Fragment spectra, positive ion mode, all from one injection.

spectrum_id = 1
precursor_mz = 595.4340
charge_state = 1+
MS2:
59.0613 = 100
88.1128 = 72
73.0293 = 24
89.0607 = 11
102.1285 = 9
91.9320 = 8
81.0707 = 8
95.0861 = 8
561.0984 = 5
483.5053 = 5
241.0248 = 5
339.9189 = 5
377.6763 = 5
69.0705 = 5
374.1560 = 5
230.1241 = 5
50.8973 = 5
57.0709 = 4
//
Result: Low-mass fragments fit 102.1285 C6H16N+, 95.0861 C7H11+, 89.0607 C4H9O2+, 88.1128 C5H14N+, 81.0707 C6H9+, 73.0293 C3H5O2+, 59.0613 C2H7N2+. Candidate ion formulas, none certain: C33H59N2O7+, score 0.11. RT = 8.4 min

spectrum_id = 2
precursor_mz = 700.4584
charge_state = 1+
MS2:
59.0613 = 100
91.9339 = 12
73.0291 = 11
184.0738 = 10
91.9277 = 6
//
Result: Low-mass fragments fit 73.0291 C3H5O2+, 59.0613 C2H7N2+. RT = 8.7 min

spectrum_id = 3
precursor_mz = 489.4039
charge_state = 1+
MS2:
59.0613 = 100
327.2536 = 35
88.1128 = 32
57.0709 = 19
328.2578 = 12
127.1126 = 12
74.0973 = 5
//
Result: Low-mass fragments fit 88.1128 C5H14N+, 59.0613 C2H7N2+, 57.0709 C4H9+. RT = 9.1 min

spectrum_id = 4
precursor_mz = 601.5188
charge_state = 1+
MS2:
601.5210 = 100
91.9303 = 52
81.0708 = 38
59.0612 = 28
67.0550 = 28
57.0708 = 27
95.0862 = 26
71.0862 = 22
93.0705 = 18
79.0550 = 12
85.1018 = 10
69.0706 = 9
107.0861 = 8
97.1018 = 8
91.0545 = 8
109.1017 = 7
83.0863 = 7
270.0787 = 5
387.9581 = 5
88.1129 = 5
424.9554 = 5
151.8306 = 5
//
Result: Ion formula C39H69O4+; adduct and structure open. Likely class: Glycerolipids. A better scan would help confirm this. RT = 11.0 min.
Assigned peaks: 601.5210 = C39H69O4+ precursor; 109.1017 = C8H13+; 107.0861 = C8H11+; 97.1018 = C7H13+; 95.0862 = C7H11+; 93.0705 = C7H9+; 91.0545 = C7H7+; 85.1018 = C6H13+; 83.0863 = C6H11+; 81.0708 = C6H9+; 79.0550 = C6H7+; 71.0862 = C5H11+; 69.0706 = C5H9+; 67.0550 = C5H7+; 57.0708 = C4H9+

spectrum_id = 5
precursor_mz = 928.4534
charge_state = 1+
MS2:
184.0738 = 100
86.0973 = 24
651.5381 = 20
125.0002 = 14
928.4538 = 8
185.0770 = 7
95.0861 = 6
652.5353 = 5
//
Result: Low-mass fragments fit 95.0861 C7H11+, 86.0973 C5H12N+. RT = 11.6 min

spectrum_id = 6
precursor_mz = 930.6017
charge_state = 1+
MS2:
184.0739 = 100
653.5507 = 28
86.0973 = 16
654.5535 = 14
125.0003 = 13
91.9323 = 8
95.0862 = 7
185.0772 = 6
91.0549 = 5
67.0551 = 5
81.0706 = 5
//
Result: Low-mass fragments fit 95.0862 C7H11+, 91.0549 C7H7+, 86.0973 C5H12N+. RT = 12.2 min

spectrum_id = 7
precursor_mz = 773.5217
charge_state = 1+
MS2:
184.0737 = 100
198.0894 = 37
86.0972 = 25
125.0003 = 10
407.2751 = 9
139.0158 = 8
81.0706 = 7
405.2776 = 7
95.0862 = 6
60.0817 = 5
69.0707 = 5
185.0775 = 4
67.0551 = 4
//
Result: Low-mass fragments fit 95.0862 C7H11+, 86.0972 C5H12N+, 81.0706 C6H9+, 60.0817 C3H10N+. RT = 12.6 min

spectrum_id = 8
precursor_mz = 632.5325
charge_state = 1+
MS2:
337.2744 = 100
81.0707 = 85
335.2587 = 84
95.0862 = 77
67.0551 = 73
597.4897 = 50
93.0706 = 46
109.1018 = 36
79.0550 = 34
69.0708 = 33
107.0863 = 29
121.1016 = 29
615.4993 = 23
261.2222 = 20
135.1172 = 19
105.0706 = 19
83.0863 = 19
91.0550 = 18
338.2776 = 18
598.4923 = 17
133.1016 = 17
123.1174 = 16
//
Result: Low-mass fragments fit 135.1172 C10H15+, 133.1016 C10H13+, 123.1174 C9H15+, 121.1016 C9H13+, 109.1018 C8H13+, 107.0863 C8H11+, 105.0706 C8H9+, 95.0862 C7H11+, 93.0706 C7H9+, 91.0550 C7H7+, 83.0863 C6H11+, 81.0707 C6H9+, 79.0550 C6H7+, 69.0708 C5H9+, 67.0551 C5H7+. Possible markers: 91.0550 (benzyl or tropylium). RT = 12.7 min

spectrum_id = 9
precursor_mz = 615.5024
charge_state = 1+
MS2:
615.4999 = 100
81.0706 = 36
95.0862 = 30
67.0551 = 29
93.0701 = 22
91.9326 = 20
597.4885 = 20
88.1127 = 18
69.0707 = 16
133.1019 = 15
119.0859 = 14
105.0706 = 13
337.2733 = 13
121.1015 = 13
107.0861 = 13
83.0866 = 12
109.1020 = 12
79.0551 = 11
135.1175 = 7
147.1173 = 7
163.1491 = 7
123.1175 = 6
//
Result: Likely formula C39H66O5 ([M+H]+, ion C39H67O5+). Likely class: Glycerolipids. RT = 12.7 min.
Assigned peaks: 615.4999 = C39H67O5+ precursor; 597.4885 = C39H65O4+ (H2O lost); 337.2733 = C21H37O3+; 163.1491 = C12H19+; 147.1173 = C11H15+; 135.1175 = C10H15+; 133.1019 = C10H13+; 123.1175 = C9H15+; 121.1015 = C9H13+; 119.0859 = C9H11+; 109.1020 = C8H13+; 107.0861 = C8H11+; 105.0706 = C8H9+; 95.0862 = C7H11+; 93.0701 = C7H9+; 83.0866 = C6H11+; 81.0706 = C6H9+; 79.0551 = C6H7+; 69.0707 = C5H9+; 67.0551 = C5H7+

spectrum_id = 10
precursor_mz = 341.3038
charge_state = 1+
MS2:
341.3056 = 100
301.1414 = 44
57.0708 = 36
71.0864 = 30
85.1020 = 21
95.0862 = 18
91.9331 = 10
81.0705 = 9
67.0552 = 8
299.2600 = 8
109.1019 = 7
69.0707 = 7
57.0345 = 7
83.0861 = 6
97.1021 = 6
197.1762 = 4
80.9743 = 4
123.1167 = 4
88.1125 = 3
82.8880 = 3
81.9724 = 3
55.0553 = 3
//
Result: Best ion formula, uncertain: C21H41O3+. Possibly formed in the source. RT = 12.9 min.
Assigned peaks: 341.3056 = C21H41O3+ precursor; 299.2600 = C18H35O3+ (C3H6 lost); 123.1167 = C9H15+; 109.1019 = C8H13+; 97.1021 = C7H13+; 95.0862 = C7H11+; 85.1020 = C6H13+; 83.0861 = C6H11+; 81.0705 = C6H9+; 71.0864 = C5H11+; 69.0707 = C5H9+; 67.0552 = C5H7+; 57.0708 = C4H9+; 57.0345 = C3H5O+; 55.0553 = C4H7+

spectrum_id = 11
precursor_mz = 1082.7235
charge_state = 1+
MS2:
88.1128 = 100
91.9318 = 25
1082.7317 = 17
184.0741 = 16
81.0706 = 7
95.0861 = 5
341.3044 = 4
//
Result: Low-mass fragments fit 88.1128 C5H14N+, 81.0706 C6H9+. RT = 12.9 min

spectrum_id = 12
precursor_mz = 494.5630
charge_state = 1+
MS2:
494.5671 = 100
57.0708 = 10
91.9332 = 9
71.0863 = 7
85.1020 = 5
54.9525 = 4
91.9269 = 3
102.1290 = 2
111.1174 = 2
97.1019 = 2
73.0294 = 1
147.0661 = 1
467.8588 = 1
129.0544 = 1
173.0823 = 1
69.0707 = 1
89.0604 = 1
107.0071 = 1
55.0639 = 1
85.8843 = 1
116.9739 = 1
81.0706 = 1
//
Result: Low-mass fragments fit 111.1174 C8H15+, 102.1290 C6H16N+, 97.1019 C7H13+, 89.0604 C4H9O2+, 85.1020 C6H13+, 81.0706 C6H9+, 73.0294 C3H5O2+, 71.0863 C5H11+, 69.0707 C5H9+, 57.0708 C4H9+. RT = 13.2 min

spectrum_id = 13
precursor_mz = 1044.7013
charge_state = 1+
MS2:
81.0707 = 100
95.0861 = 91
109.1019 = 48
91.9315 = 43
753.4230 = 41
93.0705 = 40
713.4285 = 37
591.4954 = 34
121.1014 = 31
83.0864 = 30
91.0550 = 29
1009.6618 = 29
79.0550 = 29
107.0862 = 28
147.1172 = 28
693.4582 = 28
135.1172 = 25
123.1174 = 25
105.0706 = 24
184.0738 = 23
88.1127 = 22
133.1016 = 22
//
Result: Low-mass fragments fit 147.1172 C11H15+, 135.1172 C10H15+, 133.1016 C10H13+, 123.1174 C9H15+, 121.1014 C9H13+, 109.1019 C8H13+, 107.0862 C8H11+, 105.0706 C8H9+, 95.0861 C7H11+, 93.0705 C7H9+, 91.0550 C7H7+, 88.1127 C5H14N+, 83.0864 C6H11+, 81.0707 C6H9+, 79.0550 C6H7+. Possible markers: 91.0550 (benzyl or tropylium). RT = 13.3 min

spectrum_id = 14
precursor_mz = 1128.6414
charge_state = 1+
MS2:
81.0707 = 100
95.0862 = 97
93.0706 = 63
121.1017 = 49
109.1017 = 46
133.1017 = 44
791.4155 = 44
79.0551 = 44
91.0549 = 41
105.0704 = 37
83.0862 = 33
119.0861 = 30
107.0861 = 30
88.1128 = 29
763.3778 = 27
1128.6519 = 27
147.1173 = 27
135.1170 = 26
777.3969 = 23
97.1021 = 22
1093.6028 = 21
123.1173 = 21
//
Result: Low-mass fragments fit 147.1173 C11H15+, 135.1170 C10H15+, 133.1017 C10H13+, 123.1173 C9H15+, 121.1017 C9H13+, 119.0861 C9H11+, 109.1017 C8H13+, 107.0861 C8H11+, 105.0704 C8H9+, 97.1021 C7H13+, 95.0862 C7H11+, 93.0706 C7H9+, 91.0549 C7H7+, 88.1128 C5H14N+, 83.0862 C6H11+, 81.0707 C6H9+, 79.0551 C6H7+. Possible markers: 91.0549 (benzyl or tropylium). RT = 13.6 min

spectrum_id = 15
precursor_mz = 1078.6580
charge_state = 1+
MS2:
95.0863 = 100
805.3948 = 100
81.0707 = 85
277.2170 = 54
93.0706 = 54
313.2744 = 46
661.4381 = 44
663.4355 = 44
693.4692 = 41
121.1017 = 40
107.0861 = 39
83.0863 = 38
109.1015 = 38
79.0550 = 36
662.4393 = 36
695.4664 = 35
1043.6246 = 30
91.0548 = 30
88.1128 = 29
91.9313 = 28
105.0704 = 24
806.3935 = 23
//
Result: Precursor loses H2O + NH3 to 1043.6246. Low-mass fragments fit 121.1017 C9H13+, 109.1015 C8H13+, 107.0861 C8H11+, 105.0704 C8H9+, 95.0863 C7H11+, 93.0706 C7H9+, 91.0548 C7H7+, 88.1128 C5H14N+, 83.0863 C6H11+, 81.0707 C6H9+, 79.0550 C6H7+. Possible markers: 91.0548 (benzyl or tropylium). RT = 13.7 min

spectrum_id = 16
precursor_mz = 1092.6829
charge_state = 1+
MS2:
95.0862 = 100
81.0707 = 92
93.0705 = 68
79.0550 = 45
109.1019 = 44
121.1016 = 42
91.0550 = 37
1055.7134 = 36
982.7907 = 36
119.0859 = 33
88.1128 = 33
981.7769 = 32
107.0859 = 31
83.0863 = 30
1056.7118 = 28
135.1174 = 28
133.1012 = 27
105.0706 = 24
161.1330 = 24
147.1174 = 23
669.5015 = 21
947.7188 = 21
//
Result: Precursor loses HCl to 1056.7118. Low-mass fragments fit 161.1330 C12H17+, 147.1174 C11H15+, 135.1174 C10H15+, 121.1016 C9H13+, 119.0859 C9H11+, 109.1019 C8H13+, 107.0859 C8H11+, 105.0706 C8H9+, 95.0862 C7H11+, 93.0705 C7H9+, 91.0550 C7H7+, 88.1128 C5H14N+, 83.0863 C6H11+, 81.0707 C6H9+, 79.0550 C6H7+. Possible markers: 91.0550 (benzyl or tropylium). RT = 13.9 min

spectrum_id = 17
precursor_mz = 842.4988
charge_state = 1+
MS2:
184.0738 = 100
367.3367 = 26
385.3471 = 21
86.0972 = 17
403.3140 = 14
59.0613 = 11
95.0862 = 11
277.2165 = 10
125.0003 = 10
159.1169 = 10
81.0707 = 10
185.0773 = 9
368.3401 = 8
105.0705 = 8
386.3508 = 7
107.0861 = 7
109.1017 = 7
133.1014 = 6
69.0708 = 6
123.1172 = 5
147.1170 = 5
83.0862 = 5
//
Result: Low-mass fragments fit 133.1014 C10H13+, 109.1017 C8H13+, 107.0861 C8H11+, 105.0705 C8H9+, 95.0862 C7H11+, 86.0972 C5H12N+, 81.0707 C6H9+, 69.0708 C5H9+, 59.0613 C2H7N2+. RT = 13.9 min

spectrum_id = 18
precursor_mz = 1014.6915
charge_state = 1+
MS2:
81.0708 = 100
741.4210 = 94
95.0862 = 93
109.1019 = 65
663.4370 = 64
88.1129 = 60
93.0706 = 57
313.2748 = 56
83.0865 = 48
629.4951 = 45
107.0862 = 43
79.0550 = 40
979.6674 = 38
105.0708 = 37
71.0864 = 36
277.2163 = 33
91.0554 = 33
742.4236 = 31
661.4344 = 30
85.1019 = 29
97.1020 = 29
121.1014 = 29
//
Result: Low-mass fragments fit 121.1014 C9H13+, 109.1019 C8H13+, 107.0862 C8H11+, 105.0708 C8H9+, 97.1020 C7H13+, 95.0862 C7H11+, 93.0706 C7H9+, 91.0554 C7H7+, 88.1129 C5H14N+, 85.1019 C6H13+, 83.0865 C6H11+, 81.0708 C6H9+, 79.0550 C6H7+, 71.0864 C5H11+. Possible markers: 91.0554 (benzyl or tropylium). RT = 14.3 min

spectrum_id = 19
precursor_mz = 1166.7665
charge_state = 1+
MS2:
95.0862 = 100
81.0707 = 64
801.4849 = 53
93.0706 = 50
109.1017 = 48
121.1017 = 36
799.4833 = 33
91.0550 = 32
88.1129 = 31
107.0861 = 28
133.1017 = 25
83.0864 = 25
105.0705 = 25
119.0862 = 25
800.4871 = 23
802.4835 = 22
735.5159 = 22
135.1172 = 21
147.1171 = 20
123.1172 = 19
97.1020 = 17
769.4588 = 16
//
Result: Low-mass fragments fit 135.1172 C10H15+, 133.1017 C10H13+, 123.1172 C9H15+, 121.1017 C9H13+, 119.0862 C9H11+, 109.1017 C8H13+, 107.0861 C8H11+, 105.0705 C8H9+, 97.1020 C7H13+, 95.0862 C7H11+, 93.0706 C7H9+, 91.0550 C7H7+, 88.1129 C5H14N+, 83.0864 C6H11+, 81.0707 C6H9+. Possible markers: 91.0550 (benzyl or tropylium). RT = 14.3 min

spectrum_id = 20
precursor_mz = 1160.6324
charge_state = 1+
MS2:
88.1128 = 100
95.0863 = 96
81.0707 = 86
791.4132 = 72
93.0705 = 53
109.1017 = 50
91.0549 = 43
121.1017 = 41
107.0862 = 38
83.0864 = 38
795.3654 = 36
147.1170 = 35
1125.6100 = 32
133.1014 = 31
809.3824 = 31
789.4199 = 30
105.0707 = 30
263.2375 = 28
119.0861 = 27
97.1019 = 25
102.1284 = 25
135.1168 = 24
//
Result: Low-mass fragments fit 133.1014 C10H13+, 121.1017 C9H13+, 119.0861 C9H11+, 109.1017 C8H13+, 107.0862 C8H11+, 105.0707 C8H9+, 102.1284 C6H16N+, 97.1019 C7H13+, 95.0863 C7H11+, 93.0705 C7H9+, 91.0549 C7H7+, 88.1128 C5H14N+, 83.0864 C6H11+, 81.0707 C6H9+. Possible markers: 91.0549 (benzyl or tropylium). RT = 14.3 min

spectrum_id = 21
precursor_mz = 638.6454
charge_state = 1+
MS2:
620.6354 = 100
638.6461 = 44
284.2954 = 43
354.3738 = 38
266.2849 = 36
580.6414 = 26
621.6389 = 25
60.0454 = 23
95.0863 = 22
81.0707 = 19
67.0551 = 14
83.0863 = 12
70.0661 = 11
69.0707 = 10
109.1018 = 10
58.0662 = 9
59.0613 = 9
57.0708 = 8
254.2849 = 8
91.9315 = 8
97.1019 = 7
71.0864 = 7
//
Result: A weak lead: Cer 41:0;O2, C41H83NO3, [M+H]+. RT = 15.0 min.
Assigned peaks: 638.6461 = C41H84NO3+ precursor; 620.6354 = C41H82NO2+ (H2O lost); 580.6414 = C39H82NO+ (C2H2O2 lost); 354.3738 = C23H48NO+; 284.2954 = C18H38NO+; 266.2849 = C18H36N+; 254.2849 = C17H36N+; 109.1018 = C8H13+; 97.1019 = C7H13+; 95.0863 = C7H11+; 83.0863 = C6H11+; 81.0707 = C6H9+; 71.0864 = C5H11+; 70.0661 = C4H8N+; 69.0707 = C5H9+; 67.0551 = C5H7+; 60.0454 = C2H6NO+; 58.0662 = C3H8N+; 57.0708 = C4H9+

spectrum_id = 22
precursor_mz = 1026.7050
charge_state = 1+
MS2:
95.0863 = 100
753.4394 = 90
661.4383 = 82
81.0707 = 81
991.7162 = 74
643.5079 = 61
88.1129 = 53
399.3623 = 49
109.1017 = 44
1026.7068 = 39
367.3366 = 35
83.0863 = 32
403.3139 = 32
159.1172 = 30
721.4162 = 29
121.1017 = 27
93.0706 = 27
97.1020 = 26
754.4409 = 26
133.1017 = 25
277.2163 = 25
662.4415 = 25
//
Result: Low-mass fragments fit 133.1017 C10H13+, 121.1017 C9H13+, 109.1017 C8H13+, 97.1020 C7H13+, 95.0863 C7H11+, 93.0706 C7H9+, 88.1129 C5H14N+, 83.0863 C6H11+, 81.0707 C6H9+. RT = 15.1 min

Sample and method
Sample origin: Homo sapiens
Mass spectrometer: Q-Exactive
Preparation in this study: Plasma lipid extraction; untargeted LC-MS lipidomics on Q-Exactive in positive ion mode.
Clinical group: early-stage lung cancer
Method: positive mode LC-MS, Q-Exactive
Material: plasma
Dataset: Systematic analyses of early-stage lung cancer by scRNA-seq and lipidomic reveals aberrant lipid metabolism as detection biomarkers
